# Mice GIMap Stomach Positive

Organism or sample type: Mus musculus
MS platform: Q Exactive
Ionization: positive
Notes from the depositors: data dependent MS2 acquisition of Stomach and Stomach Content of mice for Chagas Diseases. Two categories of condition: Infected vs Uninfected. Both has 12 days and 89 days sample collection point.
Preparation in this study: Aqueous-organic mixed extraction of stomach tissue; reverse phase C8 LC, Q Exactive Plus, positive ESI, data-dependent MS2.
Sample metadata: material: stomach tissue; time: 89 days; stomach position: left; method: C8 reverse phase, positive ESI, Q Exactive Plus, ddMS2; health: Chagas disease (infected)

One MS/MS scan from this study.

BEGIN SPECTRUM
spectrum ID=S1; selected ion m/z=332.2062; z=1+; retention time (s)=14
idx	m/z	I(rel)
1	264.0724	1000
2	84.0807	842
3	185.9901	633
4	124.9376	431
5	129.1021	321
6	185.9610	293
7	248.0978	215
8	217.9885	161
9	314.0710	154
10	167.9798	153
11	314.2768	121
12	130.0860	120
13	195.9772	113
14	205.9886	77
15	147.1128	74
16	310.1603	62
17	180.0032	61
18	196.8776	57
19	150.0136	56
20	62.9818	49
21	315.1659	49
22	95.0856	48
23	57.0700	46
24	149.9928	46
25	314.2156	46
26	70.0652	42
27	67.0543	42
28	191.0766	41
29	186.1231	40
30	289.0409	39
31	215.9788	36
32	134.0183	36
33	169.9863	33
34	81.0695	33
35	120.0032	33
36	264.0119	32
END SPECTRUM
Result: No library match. No confident formula. Fragments with one fitting formula: 147.1128 C6H15N2O2+, 130.0860 C6H12NO2+, 129.1021 C6H13N2O+, 84.0807 C5H10N+. Possible markers: 84.0807 (lysine or pipecolate immonium).
